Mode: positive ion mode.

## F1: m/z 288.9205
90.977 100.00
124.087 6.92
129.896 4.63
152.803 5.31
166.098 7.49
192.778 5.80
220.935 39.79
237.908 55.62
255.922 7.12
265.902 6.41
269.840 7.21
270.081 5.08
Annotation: Reads as inorganic or metal-containing ion. tR 8.6 min.

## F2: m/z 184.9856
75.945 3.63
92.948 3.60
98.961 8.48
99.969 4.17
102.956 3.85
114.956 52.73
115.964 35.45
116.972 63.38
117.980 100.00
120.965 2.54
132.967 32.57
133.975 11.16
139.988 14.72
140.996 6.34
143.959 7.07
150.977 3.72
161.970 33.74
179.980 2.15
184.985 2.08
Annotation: Reads as inorganic or metal-containing ion. tR 7.7 min.

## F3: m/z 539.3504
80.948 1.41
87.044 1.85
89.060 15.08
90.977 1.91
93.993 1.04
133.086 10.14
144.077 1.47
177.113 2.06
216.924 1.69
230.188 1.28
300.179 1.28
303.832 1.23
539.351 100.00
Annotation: Fragments with one fitting formula: 89.060 C4H9O2+, 87.044 C4H7O2+. Possible markers: 89.060 (polyethylene glycol unit). No formula scored well. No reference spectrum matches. tR 7.7 min.

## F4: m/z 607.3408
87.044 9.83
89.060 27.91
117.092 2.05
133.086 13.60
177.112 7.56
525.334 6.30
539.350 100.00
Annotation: Fragments with one fitting formula: 89.060 C4H9O2+, 87.044 C4H7O2+. Possible markers: 89.060 (polyethylene glycol unit). Tentative formulas, best first: C33H52O8P+ (100% of fragment height). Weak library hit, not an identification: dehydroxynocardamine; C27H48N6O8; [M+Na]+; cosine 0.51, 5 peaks. tR 7.7 min.

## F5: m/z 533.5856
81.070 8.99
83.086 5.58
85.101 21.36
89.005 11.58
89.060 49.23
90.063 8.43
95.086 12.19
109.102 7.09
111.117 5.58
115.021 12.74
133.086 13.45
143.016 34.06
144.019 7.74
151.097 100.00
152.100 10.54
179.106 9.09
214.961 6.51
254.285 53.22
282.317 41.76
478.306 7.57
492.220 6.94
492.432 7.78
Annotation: Fragments with one fitting formula: 111.117 C8H15+, 109.102 C8H13+, 95.086 C7H11+, 89.060 C4H9O2+, 85.101 C6H13+, 83.086 C6H11+, 81.070 C6H9+. Possible markers: 89.060 (polyethylene glycol unit). No formula scored well. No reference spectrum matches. tR 7.6 min.

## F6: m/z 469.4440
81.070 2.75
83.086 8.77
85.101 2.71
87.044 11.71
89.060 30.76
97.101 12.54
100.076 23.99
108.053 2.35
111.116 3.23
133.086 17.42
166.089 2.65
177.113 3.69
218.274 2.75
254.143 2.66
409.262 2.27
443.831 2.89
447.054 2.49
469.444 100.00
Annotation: Fragments with one fitting formula: 111.116 C8H15+, 97.101 C7H13+, 89.060 C4H9O2+, 87.044 C4H7O2+, 85.101 C6H13+, 83.086 C6H11+, 81.070 C6H9+. Possible markers: 89.060 (polyethylene glycol unit). No formula scored well. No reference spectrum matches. tR 7.7 min.

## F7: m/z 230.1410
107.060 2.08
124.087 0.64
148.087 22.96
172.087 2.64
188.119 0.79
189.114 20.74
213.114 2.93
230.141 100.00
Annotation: Mass differences fit NH3 to 213.114. Ion formula probably C12H16N5+. tR 7.7 min.

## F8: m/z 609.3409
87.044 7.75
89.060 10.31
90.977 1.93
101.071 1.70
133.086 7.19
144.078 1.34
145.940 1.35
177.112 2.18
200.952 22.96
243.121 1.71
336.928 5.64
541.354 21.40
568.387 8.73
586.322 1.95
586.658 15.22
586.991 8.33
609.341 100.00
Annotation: Composition C34H50NaO8+; not identified further. Another ion of the same compound would help confirm this. tR 7.7 min.

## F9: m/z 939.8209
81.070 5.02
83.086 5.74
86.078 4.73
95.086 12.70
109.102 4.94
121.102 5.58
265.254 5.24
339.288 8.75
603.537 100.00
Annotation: Fragments with one fitting formula: 121.102 C9H13+, 95.086 C7H11+, 83.086 C6H11+, 81.070 C6H9+. No formula scored well. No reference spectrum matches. tR 7.7 min.

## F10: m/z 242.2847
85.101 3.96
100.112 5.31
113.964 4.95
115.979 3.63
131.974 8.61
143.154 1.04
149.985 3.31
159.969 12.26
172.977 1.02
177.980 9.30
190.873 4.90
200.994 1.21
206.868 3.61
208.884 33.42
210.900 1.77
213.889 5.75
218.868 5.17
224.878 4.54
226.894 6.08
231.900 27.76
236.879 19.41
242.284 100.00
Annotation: Ion formula probably C16H36N+. tR 7.7 min.

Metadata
Mass spectrometer: Q-Exactive
Study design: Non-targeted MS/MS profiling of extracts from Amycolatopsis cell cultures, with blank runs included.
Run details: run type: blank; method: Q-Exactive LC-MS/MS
Dataset: Amycolatopsis Extracts
